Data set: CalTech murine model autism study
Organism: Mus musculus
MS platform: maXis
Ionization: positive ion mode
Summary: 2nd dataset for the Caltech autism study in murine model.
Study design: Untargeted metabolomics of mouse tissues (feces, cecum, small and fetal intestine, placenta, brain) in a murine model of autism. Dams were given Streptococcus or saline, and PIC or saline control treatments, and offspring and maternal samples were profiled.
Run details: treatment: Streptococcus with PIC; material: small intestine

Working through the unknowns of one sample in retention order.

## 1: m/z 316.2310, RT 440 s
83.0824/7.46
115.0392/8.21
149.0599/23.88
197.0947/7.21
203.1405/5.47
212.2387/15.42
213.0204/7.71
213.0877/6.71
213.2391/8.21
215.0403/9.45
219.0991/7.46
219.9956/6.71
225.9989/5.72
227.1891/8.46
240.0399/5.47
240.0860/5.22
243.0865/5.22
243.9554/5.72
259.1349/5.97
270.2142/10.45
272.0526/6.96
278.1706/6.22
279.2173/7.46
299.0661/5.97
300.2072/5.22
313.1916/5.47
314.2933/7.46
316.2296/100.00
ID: Ion formula probably C17H34NO2S+. A better scan would help confirm this.

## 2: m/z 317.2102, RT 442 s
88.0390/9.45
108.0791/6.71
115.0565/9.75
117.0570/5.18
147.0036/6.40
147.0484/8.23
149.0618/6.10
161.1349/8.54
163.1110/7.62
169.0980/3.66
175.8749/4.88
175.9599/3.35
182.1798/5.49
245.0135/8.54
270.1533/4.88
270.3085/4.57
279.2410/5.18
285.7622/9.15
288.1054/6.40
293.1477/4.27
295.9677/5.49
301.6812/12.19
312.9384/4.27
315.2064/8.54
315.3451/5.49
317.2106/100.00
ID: Ion formula probably C18H30NaO3+. Another ion of the same compound would help confirm this.

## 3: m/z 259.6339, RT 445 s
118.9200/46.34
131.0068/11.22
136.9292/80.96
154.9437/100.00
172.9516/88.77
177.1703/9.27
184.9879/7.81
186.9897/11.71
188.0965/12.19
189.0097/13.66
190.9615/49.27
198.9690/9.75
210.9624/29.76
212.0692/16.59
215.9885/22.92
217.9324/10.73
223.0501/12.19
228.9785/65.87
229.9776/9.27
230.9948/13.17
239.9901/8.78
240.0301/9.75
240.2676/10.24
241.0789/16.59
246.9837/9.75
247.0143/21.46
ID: Likely inorganic or metal-containing ion. Confidence 0.80.

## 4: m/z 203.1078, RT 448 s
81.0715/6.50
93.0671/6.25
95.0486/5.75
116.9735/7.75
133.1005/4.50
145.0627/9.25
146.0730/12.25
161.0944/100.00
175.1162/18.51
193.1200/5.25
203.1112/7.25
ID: Ion formula probably C13H15O2+. Another ion of the same compound would help confirm this. Much of the strong signal is not assigned to this ion.

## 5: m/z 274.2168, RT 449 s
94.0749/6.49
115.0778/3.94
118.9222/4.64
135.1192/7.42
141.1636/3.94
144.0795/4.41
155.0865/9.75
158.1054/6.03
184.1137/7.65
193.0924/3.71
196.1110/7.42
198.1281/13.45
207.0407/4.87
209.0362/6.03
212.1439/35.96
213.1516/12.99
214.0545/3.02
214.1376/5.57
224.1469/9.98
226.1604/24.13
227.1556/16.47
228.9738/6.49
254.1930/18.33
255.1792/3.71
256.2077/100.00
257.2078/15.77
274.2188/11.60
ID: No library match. Candidate ion formulas, none certain: C18H28NO+ (34% of fragment height). The first would be C18H27NO as [M+H]+. If C18H28NO+: fragment formulas: 256.2077 C18H26N+, 226.1604 C16H20N+, 212.1439 C15H18N+.

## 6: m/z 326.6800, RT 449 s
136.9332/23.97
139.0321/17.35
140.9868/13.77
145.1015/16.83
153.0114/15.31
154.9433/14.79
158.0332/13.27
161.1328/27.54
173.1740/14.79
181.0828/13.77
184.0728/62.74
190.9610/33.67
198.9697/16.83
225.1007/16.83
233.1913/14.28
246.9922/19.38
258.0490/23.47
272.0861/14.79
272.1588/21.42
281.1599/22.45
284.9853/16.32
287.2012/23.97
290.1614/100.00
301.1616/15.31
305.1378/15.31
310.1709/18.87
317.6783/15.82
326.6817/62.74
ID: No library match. No confident formula.

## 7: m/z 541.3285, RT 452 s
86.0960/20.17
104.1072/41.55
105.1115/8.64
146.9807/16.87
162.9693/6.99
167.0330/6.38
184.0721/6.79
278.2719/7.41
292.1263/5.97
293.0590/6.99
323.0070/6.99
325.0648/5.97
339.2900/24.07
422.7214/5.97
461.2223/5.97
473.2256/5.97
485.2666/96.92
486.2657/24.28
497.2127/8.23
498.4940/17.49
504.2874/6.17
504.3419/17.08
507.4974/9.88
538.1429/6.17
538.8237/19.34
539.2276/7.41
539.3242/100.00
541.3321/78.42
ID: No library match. No confident formula. Precursor loses C4H8 to 485.2666. Small ions: 104.1072 C5H14NO+, 86.0960 C5H12N+. Possible markers: 104.1072 (choline).

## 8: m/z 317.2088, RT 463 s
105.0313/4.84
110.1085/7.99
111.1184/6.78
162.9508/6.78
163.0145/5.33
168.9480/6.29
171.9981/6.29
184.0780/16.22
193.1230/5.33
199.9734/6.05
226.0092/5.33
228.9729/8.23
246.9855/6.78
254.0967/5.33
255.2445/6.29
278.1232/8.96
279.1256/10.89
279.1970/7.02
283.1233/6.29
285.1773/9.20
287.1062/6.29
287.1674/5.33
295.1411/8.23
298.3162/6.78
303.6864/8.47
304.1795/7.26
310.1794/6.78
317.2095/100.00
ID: Ion formula C18H30NaO3+; adduct and structure open. Another ion of the same compound would help confirm this.

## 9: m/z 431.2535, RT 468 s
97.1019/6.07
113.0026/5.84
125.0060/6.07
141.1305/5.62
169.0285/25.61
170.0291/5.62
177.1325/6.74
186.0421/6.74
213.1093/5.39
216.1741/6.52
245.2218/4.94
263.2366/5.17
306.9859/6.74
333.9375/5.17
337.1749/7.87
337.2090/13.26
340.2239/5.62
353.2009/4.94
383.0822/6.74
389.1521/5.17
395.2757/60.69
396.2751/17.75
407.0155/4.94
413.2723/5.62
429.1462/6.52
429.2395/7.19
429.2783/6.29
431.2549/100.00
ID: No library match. No confident formula. Precursor loses HCl to 395.2757. Small ions: 97.1019 C7H13+.

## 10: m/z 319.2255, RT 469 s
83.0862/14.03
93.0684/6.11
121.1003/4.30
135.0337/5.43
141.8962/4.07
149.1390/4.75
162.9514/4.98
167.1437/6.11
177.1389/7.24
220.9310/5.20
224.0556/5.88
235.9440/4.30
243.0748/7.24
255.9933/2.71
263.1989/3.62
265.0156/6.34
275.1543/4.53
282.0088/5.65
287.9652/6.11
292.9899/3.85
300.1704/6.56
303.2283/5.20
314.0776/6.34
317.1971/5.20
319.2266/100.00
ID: Ion formula C18H32NaO3+; adduct and structure open. Another ion of the same compound would help confirm this.

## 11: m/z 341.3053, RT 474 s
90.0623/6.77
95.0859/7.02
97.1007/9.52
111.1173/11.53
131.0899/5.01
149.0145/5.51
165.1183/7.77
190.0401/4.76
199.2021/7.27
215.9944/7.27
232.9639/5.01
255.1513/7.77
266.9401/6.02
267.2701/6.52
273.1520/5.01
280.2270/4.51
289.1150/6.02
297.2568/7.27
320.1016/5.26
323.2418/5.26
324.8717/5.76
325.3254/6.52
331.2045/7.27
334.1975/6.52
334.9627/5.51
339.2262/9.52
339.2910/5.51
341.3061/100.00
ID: Ion formula probably C21H41O3+.

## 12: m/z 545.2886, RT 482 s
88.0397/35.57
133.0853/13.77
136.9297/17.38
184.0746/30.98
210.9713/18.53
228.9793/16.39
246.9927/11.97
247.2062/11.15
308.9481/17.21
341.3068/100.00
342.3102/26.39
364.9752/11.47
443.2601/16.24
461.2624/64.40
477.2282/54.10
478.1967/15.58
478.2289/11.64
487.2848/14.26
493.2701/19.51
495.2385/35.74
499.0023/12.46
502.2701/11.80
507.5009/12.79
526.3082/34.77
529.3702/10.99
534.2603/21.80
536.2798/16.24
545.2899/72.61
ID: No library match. No confident formula. Precursor loses C5H8 to 477.2282. Small ions: 88.0397 C3H6NO2+.

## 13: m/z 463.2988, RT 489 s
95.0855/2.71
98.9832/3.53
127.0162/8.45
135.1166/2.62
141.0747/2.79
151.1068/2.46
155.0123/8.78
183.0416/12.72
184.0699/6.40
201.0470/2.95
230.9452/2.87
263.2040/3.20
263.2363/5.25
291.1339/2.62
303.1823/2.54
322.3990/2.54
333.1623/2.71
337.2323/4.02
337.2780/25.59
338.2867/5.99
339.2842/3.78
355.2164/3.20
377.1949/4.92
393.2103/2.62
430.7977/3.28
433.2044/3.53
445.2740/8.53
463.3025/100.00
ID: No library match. No confident formula. Small ions: 135.1166 C10H15+, 95.0855 C7H11+.

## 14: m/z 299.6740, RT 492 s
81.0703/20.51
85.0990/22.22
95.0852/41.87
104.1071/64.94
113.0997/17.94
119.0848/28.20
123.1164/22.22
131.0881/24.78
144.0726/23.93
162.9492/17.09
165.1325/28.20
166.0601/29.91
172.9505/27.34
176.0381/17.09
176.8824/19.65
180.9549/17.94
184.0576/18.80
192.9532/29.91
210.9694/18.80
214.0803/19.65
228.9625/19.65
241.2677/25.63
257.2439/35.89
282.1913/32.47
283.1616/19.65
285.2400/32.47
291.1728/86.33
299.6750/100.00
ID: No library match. No confident formula. Small ions: 95.0852 C7H11+, 81.0703 C6H9+.

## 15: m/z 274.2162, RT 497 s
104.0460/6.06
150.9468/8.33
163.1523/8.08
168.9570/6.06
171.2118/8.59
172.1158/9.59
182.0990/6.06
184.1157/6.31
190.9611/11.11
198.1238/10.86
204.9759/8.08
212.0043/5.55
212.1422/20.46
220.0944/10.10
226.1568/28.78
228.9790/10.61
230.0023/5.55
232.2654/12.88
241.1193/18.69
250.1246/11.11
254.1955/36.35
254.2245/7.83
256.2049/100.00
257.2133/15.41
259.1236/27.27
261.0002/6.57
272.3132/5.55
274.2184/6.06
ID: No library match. No confident formula. Precursor loses H2O to 256.2049. Small ions: 171.2118 C12H27+.
